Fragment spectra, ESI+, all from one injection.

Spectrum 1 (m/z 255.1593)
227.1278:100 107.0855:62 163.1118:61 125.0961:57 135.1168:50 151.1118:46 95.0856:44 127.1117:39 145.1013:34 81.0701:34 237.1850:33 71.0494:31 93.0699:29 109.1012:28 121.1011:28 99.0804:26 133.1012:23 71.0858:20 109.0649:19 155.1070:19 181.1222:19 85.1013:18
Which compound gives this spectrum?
Mass differences fit C2H4 to 227.1278, C6H10O4 to 109.1012. C14H23O4+; most likely C14H22O4 as [M+H]+. No structure assigned. RT = 3.5 min

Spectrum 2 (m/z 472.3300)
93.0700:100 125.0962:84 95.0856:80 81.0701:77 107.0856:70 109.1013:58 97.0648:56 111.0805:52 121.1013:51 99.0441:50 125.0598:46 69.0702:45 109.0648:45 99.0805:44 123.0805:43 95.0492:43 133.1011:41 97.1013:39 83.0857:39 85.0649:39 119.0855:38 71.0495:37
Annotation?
Fragments with one fitting formula: 95.0856 C7H11+, 93.0700 C7H9+, 81.0701 C6H9+. No formula scored well. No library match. RT = 3.9 min

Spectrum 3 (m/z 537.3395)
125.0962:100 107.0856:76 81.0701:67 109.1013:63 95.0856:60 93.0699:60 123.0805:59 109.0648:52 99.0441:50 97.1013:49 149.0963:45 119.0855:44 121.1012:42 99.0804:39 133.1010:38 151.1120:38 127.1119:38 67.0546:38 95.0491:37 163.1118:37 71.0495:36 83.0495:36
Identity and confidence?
Best ion formula, uncertain: C30H49O8+. This scan alone may not settle the call. RT = 3.8 min

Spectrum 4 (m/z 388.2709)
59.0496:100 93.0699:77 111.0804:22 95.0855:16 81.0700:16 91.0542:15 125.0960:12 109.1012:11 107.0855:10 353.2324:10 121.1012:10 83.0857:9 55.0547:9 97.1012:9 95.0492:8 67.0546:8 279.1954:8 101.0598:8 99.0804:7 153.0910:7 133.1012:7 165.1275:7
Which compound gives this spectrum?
Mass differences fit H2O + NH3 to 353.2324. C20H38NO6+; most likely C20H34O6 as [M+NH4]+. No structure assigned. RT = 3.6 min

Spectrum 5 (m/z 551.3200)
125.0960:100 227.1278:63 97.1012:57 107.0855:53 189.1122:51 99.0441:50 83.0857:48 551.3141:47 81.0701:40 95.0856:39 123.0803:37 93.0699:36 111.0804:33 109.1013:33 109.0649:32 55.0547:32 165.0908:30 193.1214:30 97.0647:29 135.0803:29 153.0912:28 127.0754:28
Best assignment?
Fragments with one fitting formula: 107.0855 C8H11+, 97.1012 C7H13+, 83.0857 C6H11+. Candidate ion formulas, none certain: C30H47O9+ 0.31. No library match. RT = 3.5 min

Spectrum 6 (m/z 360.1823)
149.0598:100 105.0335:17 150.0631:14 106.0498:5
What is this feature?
Best ion formula, uncertain: C20H26NO5+. RT = 3.8 min

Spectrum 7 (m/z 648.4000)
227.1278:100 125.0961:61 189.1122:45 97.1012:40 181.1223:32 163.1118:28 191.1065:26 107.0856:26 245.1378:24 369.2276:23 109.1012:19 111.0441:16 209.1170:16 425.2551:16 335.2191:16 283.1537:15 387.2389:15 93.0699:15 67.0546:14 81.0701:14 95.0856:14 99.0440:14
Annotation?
Assigned ions: 227.1278 C12H19O4+, 189.1122 C9H17O4+. C32H58NO12+; most likely C32H54O12 as [M+NH4]+. No structure assigned. RT = 3.6 min

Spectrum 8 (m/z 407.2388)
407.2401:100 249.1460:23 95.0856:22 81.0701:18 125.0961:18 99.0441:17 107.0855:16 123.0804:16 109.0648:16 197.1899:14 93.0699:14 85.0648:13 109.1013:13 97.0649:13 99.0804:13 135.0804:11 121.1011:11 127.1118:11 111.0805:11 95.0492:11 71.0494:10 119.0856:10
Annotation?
Best ion formula, uncertain: C21H36NaO6+. Another ion of the same compound would help confirm this. RT = 3.7 min

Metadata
Sample origin: Homo sapiens
Acquired on: Q Exactive
Time: day 7
Extract: ethanol-water (9:1)
Material: oral cavity swab
Method: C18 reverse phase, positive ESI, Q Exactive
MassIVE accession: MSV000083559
